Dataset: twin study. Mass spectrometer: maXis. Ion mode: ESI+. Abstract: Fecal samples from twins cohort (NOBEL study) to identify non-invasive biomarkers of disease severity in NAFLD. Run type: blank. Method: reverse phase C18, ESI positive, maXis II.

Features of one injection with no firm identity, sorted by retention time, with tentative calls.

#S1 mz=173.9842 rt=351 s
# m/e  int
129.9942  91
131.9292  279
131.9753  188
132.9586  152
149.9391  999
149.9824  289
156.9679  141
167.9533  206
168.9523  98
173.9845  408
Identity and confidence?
Reads as inorganic or metal-containing ion. A better scan would help confirm this.

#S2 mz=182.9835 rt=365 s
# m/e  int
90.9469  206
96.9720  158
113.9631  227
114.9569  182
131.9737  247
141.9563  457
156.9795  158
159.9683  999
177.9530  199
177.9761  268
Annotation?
Reads as inorganic or metal-containing ion. A better scan would help confirm this.

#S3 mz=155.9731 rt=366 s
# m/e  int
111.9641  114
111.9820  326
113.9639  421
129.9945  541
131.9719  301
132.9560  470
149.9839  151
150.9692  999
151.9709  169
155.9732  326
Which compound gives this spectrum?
Reads as inorganic or metal-containing ion.

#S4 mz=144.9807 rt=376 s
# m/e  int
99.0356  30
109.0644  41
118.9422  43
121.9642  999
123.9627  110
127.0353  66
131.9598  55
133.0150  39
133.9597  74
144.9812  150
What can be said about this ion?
Reads as inorganic or metal-containing ion.

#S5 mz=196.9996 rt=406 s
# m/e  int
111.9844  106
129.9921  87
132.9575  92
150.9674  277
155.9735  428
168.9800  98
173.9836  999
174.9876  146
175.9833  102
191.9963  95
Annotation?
Reads as inorganic or metal-containing ion.

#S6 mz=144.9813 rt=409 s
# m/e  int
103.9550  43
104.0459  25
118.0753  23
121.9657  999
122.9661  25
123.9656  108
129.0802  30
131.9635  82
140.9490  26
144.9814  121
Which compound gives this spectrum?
Reads as inorganic or metal-containing ion.

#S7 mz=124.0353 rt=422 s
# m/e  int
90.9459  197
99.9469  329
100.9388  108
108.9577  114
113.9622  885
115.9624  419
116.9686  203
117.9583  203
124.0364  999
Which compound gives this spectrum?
Reads as inorganic or metal-containing ion. A better scan would help confirm this.

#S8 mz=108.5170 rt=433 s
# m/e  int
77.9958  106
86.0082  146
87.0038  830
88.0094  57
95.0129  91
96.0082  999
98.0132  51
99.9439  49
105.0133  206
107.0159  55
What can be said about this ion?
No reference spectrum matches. No confident formula.

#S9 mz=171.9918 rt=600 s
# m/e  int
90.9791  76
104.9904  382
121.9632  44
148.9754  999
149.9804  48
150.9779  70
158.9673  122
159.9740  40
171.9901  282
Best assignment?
Reads as inorganic or metal-containing ion.
